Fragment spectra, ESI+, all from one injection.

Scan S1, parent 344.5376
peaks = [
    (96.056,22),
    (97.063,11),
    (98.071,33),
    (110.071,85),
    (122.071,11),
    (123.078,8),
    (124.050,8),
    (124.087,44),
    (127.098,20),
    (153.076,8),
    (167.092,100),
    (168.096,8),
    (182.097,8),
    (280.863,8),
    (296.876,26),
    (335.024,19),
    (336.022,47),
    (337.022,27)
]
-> Small ions: 127.098 C5H11N4+, 124.087 C6H10N3+, 124.050 C5H6N3O+, 122.071 C6H8N3+, 110.071 C5H8N3+, 98.071 C4H8N3+, 96.056 C4H6N3+. Commonly read as 110.071 (histidine immonium), though other structures fit. No formula scored well. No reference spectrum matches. tR 263 s.

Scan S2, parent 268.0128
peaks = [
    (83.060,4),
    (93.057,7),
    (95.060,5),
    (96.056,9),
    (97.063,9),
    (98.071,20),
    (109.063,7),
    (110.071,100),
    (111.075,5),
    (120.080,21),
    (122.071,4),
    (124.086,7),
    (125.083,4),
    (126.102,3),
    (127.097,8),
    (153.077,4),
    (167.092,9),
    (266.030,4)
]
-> No formula scored well. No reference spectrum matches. tR 264 s.

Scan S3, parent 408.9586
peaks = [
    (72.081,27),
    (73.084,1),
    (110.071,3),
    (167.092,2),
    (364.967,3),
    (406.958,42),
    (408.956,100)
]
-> Likely inorganic or metal-containing ion. A better scan would help confirm this. tR 265 s.

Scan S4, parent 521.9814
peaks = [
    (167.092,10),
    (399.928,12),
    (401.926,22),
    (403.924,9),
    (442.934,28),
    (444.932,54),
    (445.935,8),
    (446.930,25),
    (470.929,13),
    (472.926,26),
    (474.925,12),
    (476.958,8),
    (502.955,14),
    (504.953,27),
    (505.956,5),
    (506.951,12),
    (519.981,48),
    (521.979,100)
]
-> Likely inorganic or metal-containing ion. tR 265 s.

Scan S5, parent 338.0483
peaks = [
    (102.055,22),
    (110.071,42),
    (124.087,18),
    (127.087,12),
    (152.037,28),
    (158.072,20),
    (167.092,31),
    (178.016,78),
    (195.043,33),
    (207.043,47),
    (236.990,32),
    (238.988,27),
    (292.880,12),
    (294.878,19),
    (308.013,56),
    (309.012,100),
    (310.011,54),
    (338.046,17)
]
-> Small ions: 127.087 C6H11N2O+, 124.087 C6H10N3+, 110.071 C5H8N3+, 102.055 C4H8NO2+. Commonly read as 110.071 (histidine immonium), though other structures fit. No formula scored well. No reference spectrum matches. tR 265 s.

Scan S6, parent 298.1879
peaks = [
    (96.055,8,"C4H6N3+"),
    (110.071,14,"C5H8N3+ (loss of C8H16N2O3)"),
    (124.087,29,"C6H10N3+ (loss of C7H14N2O3)"),
    (141.113,10,"C6H13N4+ (loss of C7H11NO3)"),
    (167.092,100),
    (168.095,7),
    (298.187,26,"C13H24N5O3+ (precursor)")
]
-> Ion formula probably C13H24N5O3+. Class: Carboxylic acids and derivatives. tR 266 s.

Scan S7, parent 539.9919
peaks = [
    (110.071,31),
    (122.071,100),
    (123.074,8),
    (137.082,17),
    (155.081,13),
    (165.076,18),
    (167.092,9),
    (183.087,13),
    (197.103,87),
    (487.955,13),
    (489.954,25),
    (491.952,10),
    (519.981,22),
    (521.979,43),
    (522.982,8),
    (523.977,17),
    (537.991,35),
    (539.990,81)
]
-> Small ions: 155.081 C7H11N2O2+, 122.071 C6H8N3+, 110.071 C5H8N3+. Commonly read as 110.071 (histidine immonium), though other structures fit. No formula scored well. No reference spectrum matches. tR 266 s.

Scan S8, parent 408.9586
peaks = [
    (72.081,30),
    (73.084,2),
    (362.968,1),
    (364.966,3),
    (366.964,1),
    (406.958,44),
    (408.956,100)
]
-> Likely inorganic or metal-containing ion. A better scan would help confirm this. tR 267 s.

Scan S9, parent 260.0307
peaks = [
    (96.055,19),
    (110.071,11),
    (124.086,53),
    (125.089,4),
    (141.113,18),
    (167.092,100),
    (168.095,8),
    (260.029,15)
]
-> No formula scored well. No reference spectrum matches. tR 267 s.

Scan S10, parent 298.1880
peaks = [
    (96.056,8,"C4H6N3+"),
    (110.071,10,"C5H8N3+ (loss of C8H16N2O3)"),
    (124.086,31,"C6H10N3+ (loss of C7H14N2O3)"),
    (141.113,11,"C6H13N4+ (loss of C7H11NO3)"),
    (167.092,100),
    (168.094,8),
    (298.186,25,"C13H24N5O3+ (precursor)")
]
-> Ion formula probably C13H24N5O3+. Class: Carboxylic acids and derivatives. tR 267 s.

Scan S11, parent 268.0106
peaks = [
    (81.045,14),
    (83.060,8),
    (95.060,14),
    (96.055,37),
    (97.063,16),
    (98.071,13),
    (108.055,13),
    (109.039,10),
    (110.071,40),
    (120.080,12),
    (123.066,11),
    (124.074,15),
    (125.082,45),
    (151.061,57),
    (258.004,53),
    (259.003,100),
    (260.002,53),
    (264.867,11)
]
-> Small ions: 109.039 C5H5N2O+, 108.055 C5H6N3+, 81.045 C4H5N2+. No formula scored well. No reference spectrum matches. tR 267 s.

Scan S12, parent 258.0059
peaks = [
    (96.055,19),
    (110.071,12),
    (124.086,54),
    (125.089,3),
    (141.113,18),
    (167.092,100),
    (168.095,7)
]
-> No formula scored well. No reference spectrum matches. tR 268 s.

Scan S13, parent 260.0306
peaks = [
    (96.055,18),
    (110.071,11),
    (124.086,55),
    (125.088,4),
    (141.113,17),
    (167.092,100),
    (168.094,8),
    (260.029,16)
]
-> No formula scored well. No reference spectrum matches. tR 269 s.

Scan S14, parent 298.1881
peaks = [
    (95.060,4,"C5H7N2+"),
    (96.055,9,"C4H6N3+"),
    (110.071,17,"C5H8N3+ (loss of C8H16N2O3)"),
    (124.086,28,"C6H10N3+ (loss of C7H14N2O3)"),
    (126.102,5,"C6H12N3+ (loss of C7H12N2O3)"),
    (141.113,11,"C6H13N4+ (loss of C7H11NO3)"),
    (167.092,100),
    (168.095,8),
    (197.966,3),
    (278.883,4),
    (298.186,21,"C13H24N5O3+ (precursor)")
]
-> Ion formula probably C13H24N5O3+. Class: Carboxylic acids and derivatives. tR 269 s.

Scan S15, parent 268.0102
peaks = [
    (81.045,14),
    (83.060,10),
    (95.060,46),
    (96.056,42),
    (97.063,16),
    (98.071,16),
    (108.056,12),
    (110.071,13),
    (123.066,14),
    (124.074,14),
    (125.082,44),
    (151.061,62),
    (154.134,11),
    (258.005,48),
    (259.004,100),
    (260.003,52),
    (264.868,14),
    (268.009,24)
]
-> Small ions: 108.056 C5H6N3+, 81.045 C4H5N2+. No formula scored well. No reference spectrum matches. tR 270 s.

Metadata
Organism or sample type: Suberea (sponge)
Study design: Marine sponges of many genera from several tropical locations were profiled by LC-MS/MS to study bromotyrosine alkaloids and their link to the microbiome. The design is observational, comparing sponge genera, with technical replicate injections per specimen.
Setting: Solomon Islands
Method: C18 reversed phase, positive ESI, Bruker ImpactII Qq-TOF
Extract: dichloromethane-methanol (1:1)
Material: frozen sponge tissue
Data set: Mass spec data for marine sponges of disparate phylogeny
